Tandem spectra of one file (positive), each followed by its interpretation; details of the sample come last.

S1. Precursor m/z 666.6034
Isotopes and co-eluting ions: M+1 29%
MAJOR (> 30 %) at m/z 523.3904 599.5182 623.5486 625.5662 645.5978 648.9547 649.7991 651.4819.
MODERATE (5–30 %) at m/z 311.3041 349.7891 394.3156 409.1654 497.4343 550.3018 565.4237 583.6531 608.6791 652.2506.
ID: Ion formula probably C41H80NO5+. This scan alone may not settle the call. Some main peaks are unassigned, so the spectrum may be mixed. tR 6174 s. CE 35.

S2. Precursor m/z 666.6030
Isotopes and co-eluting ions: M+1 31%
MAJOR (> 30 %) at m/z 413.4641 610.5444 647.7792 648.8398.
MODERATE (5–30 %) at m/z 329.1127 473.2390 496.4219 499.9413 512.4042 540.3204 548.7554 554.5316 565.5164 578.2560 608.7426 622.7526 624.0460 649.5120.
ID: Ion formula probably C41H80NO5+. This scan alone may not settle the call. Some main peaks are unassigned, so the spectrum may be mixed. tR 6175 s. CE 35.

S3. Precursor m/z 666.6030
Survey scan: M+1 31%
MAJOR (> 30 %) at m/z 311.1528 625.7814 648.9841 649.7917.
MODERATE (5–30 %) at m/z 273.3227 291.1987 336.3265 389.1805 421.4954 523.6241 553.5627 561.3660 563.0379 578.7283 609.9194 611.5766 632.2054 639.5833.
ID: Ion formula probably C41H80NO5+. This scan alone may not settle the call. Some main peaks are unassigned, so the spectrum may be mixed. tR 6176 s. CE 35.

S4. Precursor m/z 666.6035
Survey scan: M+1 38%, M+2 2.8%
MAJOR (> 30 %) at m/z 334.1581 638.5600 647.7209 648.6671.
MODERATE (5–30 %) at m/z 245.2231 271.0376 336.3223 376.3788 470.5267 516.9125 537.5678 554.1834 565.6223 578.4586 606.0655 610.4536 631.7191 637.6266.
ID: Ion formula probably C41H80NO5+. Some main peaks are unassigned, so the spectrum may be mixed. tR 6177 s. CE 35.

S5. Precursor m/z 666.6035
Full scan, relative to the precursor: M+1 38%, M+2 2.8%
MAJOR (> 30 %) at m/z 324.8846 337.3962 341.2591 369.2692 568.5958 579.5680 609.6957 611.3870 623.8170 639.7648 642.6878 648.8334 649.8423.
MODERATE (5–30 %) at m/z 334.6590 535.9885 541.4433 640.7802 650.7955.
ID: Ion formula probably C41H80NO5+. This scan alone may not settle the call. Some main peaks are unassigned, so the spectrum may be mixed. tR 6178 s. CE 35.

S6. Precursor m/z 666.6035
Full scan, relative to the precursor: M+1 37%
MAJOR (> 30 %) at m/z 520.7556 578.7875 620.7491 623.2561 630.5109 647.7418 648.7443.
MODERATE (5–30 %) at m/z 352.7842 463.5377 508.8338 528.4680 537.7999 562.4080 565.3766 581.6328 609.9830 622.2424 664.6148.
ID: Likely inorganic or metal-containing ion. tR 6179 s. CE 35.

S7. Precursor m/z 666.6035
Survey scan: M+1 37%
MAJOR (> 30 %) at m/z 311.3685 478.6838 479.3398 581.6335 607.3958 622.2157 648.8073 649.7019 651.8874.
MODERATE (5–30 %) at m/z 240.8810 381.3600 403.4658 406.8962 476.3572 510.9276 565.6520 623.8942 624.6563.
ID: Ion formula probably C41H80NO5+. This scan alone may not settle the call. Some main peaks are unassigned, so the spectrum may be mixed. tR 6180 s. CE 35.

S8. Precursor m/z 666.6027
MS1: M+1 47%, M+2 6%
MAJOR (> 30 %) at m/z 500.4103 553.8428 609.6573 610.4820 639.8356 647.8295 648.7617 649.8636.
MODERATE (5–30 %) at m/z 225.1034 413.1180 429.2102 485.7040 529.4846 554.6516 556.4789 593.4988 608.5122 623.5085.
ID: Ion formula probably C41H80NO5+. This scan alone may not settle the call. Some main peaks are unassigned, so the spectrum may be mixed. tR 6181 s. CE 35.

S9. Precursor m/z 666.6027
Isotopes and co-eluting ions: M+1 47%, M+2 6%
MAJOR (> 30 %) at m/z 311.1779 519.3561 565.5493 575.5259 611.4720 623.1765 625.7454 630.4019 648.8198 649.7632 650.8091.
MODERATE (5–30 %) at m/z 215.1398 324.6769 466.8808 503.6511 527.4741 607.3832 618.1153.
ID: Ion formula probably C41H80NO5+. This scan alone may not settle the call. Some main peaks are unassigned, so the spectrum may be mixed. tR 6182 s. CE 35.

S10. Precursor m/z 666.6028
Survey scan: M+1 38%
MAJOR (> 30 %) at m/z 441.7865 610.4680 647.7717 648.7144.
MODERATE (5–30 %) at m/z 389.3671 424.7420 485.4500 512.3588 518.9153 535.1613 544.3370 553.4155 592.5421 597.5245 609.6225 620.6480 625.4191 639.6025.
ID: Ion formula probably C41H80NO5+. This scan alone may not settle the call. Some main peaks are unassigned, so the spectrum may be mixed. tR 6183 s. CE 35.

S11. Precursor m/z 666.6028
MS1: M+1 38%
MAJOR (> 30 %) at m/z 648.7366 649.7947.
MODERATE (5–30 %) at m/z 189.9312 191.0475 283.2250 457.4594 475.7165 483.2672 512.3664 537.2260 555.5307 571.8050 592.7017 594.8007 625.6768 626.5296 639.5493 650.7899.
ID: Ion formula probably C41H80NO5+. This scan alone may not settle the call. Some main peaks are unassigned, so the spectrum may be mixed. tR 6184 s. CE 35.

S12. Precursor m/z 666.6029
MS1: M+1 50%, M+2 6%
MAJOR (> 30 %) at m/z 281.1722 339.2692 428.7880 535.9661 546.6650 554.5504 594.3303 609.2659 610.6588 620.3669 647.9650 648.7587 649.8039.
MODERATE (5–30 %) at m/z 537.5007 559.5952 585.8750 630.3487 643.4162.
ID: Ion formula probably C41H80NO5+. This scan alone may not settle the call. Some main peaks are unassigned, so the spectrum may be mixed. tR 6186 s. CE 35.

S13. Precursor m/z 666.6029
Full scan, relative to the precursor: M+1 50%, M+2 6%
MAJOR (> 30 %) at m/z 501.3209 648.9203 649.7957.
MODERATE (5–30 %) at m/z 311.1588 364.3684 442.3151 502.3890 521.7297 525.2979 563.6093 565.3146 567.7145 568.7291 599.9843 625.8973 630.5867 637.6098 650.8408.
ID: Ion formula probably C41H80NO5+. This scan alone may not settle the call. Some main peaks are unassigned, so the spectrum may be mixed. tR 6186 s. CE 35.

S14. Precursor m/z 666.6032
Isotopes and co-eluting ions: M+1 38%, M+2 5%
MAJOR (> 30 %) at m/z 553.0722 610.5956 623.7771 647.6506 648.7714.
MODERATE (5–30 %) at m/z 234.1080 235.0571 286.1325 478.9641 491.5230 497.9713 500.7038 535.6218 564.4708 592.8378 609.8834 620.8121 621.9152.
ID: Likely inorganic or metal-containing ion. tR 6188 s. CE 35.

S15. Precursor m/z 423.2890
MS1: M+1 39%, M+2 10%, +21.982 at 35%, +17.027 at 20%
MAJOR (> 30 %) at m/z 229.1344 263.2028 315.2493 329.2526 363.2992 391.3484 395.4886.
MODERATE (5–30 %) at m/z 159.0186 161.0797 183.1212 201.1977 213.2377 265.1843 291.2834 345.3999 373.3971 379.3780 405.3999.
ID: Ion formula probably C28H39O3+. This scan alone may not settle the call. Some main peaks are unassigned, so the spectrum may be mixed. tR 6188 s. CE 35.

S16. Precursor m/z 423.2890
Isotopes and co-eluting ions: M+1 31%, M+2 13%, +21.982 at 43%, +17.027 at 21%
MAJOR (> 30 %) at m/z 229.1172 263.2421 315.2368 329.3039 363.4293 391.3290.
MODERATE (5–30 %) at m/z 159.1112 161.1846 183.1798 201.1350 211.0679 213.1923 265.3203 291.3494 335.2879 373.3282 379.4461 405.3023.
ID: Ion formula probably C28H39O3+. This scan alone may not settle the call. Some main peaks are unassigned, so the spectrum may be mixed. tR 6189 s. CE 35.

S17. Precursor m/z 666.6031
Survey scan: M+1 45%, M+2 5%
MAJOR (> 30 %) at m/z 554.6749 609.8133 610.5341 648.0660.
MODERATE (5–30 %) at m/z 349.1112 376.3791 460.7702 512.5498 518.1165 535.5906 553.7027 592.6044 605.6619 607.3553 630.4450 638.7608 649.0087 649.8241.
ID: Ion formula probably C41H80NO5+. This scan alone may not settle the call. Some main peaks are unassigned, so the spectrum may be mixed. tR 6190 s. CE 35.

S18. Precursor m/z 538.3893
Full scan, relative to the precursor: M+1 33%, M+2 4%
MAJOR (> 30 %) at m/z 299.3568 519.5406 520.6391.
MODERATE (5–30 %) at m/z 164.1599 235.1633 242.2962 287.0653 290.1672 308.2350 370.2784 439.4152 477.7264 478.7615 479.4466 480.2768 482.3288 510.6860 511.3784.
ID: Mass differences fit HCN to 511.3784, C4H8 to 482.3288. No confident formula. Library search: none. tR 6192 s. CE 35.

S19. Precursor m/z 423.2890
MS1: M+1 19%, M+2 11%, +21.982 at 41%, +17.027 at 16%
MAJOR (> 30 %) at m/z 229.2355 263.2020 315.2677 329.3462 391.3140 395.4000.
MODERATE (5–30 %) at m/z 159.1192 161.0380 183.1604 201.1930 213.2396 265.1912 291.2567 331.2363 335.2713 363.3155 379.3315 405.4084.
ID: Ion formula probably C28H39O3+. Some main peaks are unassigned, so the spectrum may be mixed. tR 6193 s. CE 35.

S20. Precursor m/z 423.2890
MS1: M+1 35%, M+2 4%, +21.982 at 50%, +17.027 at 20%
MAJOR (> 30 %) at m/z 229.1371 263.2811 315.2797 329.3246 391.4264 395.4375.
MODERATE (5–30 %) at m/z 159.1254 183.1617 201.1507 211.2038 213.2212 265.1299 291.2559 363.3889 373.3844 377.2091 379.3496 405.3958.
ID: Ion formula probably C28H39O3+. This scan alone may not settle the call. Some main peaks are unassigned, so the spectrum may be mixed. tR 6195 s. CE 35.

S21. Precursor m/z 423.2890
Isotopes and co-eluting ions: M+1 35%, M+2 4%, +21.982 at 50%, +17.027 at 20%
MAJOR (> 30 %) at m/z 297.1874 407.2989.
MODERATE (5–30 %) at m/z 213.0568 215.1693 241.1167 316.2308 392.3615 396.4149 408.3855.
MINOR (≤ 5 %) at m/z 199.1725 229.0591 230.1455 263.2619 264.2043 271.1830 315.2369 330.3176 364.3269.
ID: Ion formula probably C28H39O3+. This scan alone may not settle the call. Some main peaks are unassigned, so the spectrum may be mixed. tR 6195 s. CE 35.

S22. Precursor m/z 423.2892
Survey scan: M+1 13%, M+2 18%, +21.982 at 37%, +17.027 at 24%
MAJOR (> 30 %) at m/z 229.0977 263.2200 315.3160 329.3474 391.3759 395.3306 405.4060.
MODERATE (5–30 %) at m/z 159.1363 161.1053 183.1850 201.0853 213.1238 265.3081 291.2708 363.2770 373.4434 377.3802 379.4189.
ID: Ion formula probably C28H39O3+. This scan alone may not settle the call. Some main peaks are unassigned, so the spectrum may be mixed. tR 6196 s. CE 35.

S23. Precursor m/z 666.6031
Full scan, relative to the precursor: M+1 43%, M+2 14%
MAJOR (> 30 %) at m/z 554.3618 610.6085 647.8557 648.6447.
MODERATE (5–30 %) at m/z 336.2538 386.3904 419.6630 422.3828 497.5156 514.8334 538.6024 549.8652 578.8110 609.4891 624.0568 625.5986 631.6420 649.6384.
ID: Likely inorganic or metal-containing ion. tR 6213 s. CE 35.

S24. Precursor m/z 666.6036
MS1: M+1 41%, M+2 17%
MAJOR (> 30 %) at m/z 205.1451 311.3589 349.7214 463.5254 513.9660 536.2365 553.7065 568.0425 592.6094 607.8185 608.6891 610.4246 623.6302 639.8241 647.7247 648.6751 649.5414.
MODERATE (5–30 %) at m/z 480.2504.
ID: Likely inorganic or metal-containing ion. tR 6218 s. CE 35.

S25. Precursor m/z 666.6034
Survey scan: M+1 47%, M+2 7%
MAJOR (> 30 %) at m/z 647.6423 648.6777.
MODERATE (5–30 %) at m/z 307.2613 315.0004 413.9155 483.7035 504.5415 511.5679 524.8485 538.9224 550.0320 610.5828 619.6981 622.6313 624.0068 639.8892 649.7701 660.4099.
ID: Likely inorganic or metal-containing ion. tR 6220 s. CE 35.

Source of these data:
Listed for the study as a whole: Petroselinum crispum, blank sample
Mass spectrometer: LTQ-FT (Thermo Fisher Scientific)
Sample: treatment: cultivation shelf grown, 15N labeled; organism: Petroselinum crispum; cultivar: Paramount; tissue: root
Title: LC-MS analysis of parsley
